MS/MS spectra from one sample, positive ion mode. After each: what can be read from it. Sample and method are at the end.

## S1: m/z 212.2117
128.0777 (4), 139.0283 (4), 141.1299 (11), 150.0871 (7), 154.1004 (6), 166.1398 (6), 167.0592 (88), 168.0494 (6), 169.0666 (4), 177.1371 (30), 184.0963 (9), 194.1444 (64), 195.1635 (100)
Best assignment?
Ion formula C12H26N3+; adduct and structure open. A better scan would help confirm this. Some main peaks are unassigned, so the spectrum may be mixed. Eluted at 0.4 min.

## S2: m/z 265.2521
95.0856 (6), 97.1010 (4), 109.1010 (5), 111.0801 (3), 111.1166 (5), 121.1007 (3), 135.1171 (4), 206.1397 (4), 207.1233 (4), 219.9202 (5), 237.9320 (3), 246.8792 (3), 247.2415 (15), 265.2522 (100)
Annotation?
Tentatively the lipid FA 18:1 (C18H34O2, [M+H-H2O]+). Eluted at 0.9 min.
Annotated peaks: 265.2522: C18H33O+ precursor | 247.2415: C18H31+ | 135.1171: C10H15+ | 121.1007: C9H13+ | 111.1166: C8H15+ | 111.0801: C7H11O+ | 109.1010: C8H13+ | 97.1010: C7H13+ | 95.0856: C7H11+

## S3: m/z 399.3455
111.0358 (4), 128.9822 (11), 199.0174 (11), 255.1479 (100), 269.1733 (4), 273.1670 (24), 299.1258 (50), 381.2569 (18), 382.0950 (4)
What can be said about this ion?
Ion formula C24H47O4+; adduct and structure open. A better scan would help confirm this. Some main peaks are unassigned, so the spectrum may be mixed. Eluted at 2.1 min.

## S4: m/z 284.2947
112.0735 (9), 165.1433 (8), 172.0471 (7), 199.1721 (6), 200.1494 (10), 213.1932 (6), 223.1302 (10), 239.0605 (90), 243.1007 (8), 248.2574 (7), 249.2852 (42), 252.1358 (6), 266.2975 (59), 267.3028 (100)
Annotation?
Ion formula probably C18H38NO+. A better scan would help confirm this. Eluted at 2.2 min.

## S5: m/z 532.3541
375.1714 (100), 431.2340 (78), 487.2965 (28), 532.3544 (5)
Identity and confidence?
Neutral losses: C2H7N to 487.2965. Formula candidates: C31H51NO4P+, score 0.23. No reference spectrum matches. Eluted at 3.0 min.

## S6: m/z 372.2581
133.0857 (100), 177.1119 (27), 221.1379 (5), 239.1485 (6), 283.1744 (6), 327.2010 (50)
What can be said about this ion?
Ion formula probably C16H38NO8+. Eluted at 3.3 min.
Possible structures for C16H34O8 [M+NH4]+ (probability): CCOCCOCCOCCOCCOCCOCCOCCO, p=0.24 | CCC(O)COCCOCCOCCOCCOCCOCCO, p=0.05 | none of these, p=0.71
Annotated peaks: 327.2010: C14H31O8+ | 283.1744: C12H27O7+ | 239.1485: C10H23O6+ | 177.1119: C8H17O4+ | 133.0857: C6H13O3+

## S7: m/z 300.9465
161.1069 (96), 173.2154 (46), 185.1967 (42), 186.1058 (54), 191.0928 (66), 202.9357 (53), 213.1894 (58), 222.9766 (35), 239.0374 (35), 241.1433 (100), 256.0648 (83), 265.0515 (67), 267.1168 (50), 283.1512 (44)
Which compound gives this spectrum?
No confident formula. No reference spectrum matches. Eluted at 3.5 min.

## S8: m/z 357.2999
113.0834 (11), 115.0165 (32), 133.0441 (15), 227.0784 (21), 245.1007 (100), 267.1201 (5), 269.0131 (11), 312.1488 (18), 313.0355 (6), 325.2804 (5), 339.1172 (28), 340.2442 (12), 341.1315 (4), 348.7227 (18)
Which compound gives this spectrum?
Ion formula probably C21H41O4+. A better scan would help confirm this. Some main peaks are unassigned, so the spectrum may be mixed. Eluted at 3.8 min.

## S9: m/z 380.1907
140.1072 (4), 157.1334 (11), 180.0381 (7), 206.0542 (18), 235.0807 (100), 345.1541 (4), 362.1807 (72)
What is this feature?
Neutral losses: H2O to 362.1807. Small ions: 157.1334 C8H17N2O+. No confident formula. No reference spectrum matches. Eluted at 4.3 min.

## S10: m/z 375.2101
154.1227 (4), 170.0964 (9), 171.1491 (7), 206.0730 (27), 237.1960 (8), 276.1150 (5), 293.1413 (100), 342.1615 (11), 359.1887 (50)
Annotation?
Small ions: 171.1491 C9H19N2O+, 170.0964 C12H12N+. No confident formula. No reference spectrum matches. Eluted at 6.0 min.

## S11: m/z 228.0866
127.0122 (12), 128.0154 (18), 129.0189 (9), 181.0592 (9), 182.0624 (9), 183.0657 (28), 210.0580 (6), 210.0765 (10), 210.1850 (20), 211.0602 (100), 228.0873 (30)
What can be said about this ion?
Neutral losses: NH3 to 211.0602, H2O to 210.0765, CH3NO to 183.0657. Formula candidates: C10H14NO5+, score 0.70. Under C10H14NO5+: fragment formulas: 211.0602 C10H11O5+, 210.0765 C10H12NO4+, 183.0657 C9H11O4+. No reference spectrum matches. Eluted at 6.1 min.

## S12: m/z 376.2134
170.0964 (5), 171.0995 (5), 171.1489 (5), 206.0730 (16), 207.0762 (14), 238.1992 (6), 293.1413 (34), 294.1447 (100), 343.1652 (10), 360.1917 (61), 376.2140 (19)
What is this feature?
Ion formula probably C21H31ClN3O+. A better scan would help confirm this. Some main peaks are unassigned, so the spectrum may be mixed. Eluted at 6.6 min.

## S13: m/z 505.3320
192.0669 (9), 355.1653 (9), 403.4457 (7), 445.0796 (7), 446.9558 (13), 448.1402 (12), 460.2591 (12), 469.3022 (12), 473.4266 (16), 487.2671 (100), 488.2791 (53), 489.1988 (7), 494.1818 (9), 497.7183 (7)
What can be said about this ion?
Ion formula probably C24H50NaO9+. Another ion of the same compound would help confirm this. Eluted at 6.7 min.

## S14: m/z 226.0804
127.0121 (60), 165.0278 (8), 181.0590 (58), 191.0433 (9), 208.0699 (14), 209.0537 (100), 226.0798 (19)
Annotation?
Neutral losses: NH3 to 209.0537, H2O to 208.0699, CH3NO to 181.0590. No confident formula. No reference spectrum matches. Eluted at 7.0 min.

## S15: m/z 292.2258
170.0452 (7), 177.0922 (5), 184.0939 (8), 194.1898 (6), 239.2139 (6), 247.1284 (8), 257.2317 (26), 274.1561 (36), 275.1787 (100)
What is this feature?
Ion formula probably C18H30NO2+. Some main peaks are unassigned, so the spectrum may be mixed. Eluted at 7.4 min.

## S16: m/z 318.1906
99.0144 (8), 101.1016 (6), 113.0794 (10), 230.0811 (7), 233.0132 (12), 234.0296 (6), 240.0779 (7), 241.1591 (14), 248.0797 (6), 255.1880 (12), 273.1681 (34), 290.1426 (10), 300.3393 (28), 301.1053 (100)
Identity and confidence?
Ion formula probably C15H28NO6+. A better scan would help confirm this. Some main peaks are unassigned, so the spectrum may be mixed. Eluted at 7.6 min.

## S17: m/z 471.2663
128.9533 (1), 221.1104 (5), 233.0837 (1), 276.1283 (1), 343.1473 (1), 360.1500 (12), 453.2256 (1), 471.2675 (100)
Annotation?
Formula candidates: C27H39N2O3S+, score 0.52. If right, neutral C27H38N2O3S, [M+H]+. Under C27H39N2O3S+: main product ions: 343.1473 C19H23N2O2S+, 221.1104 C12H17N2S+. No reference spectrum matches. Eluted at 8.1 min.

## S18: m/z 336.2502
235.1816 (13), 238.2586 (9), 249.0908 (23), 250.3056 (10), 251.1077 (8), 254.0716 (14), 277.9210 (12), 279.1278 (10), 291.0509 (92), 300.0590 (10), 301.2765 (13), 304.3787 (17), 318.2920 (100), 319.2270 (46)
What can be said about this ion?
Ion formula C18H35NNaO3+; adduct and structure open. Another ion of the same compound would help confirm this. Eluted at 8.1 min.

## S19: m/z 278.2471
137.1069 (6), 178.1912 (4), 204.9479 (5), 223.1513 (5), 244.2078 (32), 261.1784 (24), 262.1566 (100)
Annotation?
Ion formula C18H32NO+; adduct and structure open. A better scan would help confirm this. Some main peaks are unassigned, so the spectrum may be mixed. Eluted at 9.1 min.

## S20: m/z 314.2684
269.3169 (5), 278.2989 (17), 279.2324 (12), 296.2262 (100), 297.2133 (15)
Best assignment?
Ion formula probably C18H36NO3+. Some main peaks are unassigned, so the spectrum may be mixed. Eluted at 9.5 min.

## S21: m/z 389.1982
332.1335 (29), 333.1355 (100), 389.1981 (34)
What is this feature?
Neutral losses: C4H8 to 333.1355. Formula candidates: C22H30ClN2O2+, score 0.10. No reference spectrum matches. Eluted at 9.6 min.

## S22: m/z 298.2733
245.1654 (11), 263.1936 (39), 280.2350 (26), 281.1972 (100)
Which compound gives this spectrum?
Ion formula C18H36NO2+; adduct and structure open. A better scan would help confirm this. Some main peaks are unassigned, so the spectrum may be mixed. Eluted at 10.1 min.

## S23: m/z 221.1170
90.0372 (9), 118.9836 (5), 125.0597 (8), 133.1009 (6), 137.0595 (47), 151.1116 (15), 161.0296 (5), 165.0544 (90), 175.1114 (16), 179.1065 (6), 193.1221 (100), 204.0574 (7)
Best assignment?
Neutral losses: CO to 193.1221, CH2O2 to 175.1114, C4H8 to 165.0544. Formula candidates: C13H17O3+, score 0.88. Under C13H17O3+: peaks explained: 193.1221 C12H17O2+, 179.1065 C11H15O2+, 175.1114 C12H15O+, 165.0544 C9H9O3+, 151.1116 C10H15O+, 137.0595 C8H9O2+, 133.1009 C10H13+, 125.0597 C7H9O2+. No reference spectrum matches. Eluted at 10.6 min.

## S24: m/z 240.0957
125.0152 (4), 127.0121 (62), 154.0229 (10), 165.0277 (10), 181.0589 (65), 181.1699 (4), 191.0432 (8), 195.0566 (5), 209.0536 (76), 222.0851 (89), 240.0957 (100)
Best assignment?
Ion formula probably C13H17ClNO+. The selected precursor is its M+2 isotope peak. Eluted at 10.7 min.

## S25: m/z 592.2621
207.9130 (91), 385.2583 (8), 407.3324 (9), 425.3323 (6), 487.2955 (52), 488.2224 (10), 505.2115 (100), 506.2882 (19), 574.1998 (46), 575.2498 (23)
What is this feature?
Ion formula C28H44NNaO9P+; adduct and structure open. A better scan would help confirm this. Eluted at 10.9 min.

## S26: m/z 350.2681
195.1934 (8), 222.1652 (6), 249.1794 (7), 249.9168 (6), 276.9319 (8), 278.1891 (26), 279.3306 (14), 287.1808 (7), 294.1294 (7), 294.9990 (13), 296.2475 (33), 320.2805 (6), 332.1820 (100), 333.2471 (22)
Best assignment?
Ion formula probably C21H36NO3+. Some main peaks are unassigned, so the spectrum may be mixed. Eluted at 11.2 min.

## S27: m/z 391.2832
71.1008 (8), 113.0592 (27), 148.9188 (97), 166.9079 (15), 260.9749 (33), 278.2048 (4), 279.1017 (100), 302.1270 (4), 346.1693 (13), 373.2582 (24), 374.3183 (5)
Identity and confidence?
Ion formula probably C24H39O4+. Some main peaks are unassigned, so the spectrum may be mixed. Eluted at 11.3 min.

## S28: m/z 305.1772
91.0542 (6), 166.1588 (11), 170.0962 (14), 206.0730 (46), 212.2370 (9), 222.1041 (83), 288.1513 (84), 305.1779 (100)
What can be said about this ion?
Likely formula C18H25ClN2 ([M+H]+, ion C18H26ClN2+). Eluted at 11.7 min.
Annotated peaks: 305.1779: C18H26ClN2+ precursor | 288.1513: C18H23ClN+ | 222.1041: C13H17ClN+ | 206.0730: C12H13ClN+ | 170.0962: C12H12N+ | 166.1588: C11H20N+ | 91.0542: C7H7+

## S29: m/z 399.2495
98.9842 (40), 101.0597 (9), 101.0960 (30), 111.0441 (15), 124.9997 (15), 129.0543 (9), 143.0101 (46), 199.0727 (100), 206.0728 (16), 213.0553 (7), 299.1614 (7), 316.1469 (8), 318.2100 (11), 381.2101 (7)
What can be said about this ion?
[M+H]+ of C18H39O7P; best candidate, uncertain: Tri(butoxyethyl)phosphate, CCCCOCCOP(=O)(OCCOCCCC)OCCOCCCC. Eluted at 12.5 min.
Possible structures for C18H39O7P [M+H]+ (probability): Tri(butoxyethyl)phosphate, CCCCOCCOP(=O)(OCCOCCCC)OCCOCCCC, p=0.52 | none of these, p=0.48
Annotated peaks: 299.1614: C12H28O6P+ | 199.0727: C6H16O5P+ | 143.0101: C2H8O5P+ | 129.0543: C6H9O3+ | 124.9997: C2H6O4P+ | 111.0441: C6H7O2+ | 101.0960: C6H13O+ | 101.0597: C5H9O2+ | 98.9842: H4O4P+

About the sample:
Organism: Mus musculus
Acquired on: LTQ Orbitrap Velos
This injection: treatment: wild-type West Nile virus; material: brain cortex; strain: C57BL/6J; method: LC-MS/MS lipidomics, positive mode, C18 150 mm; time: 2 days; extract: MPLEx chloroform/methanol, lipid phase
Data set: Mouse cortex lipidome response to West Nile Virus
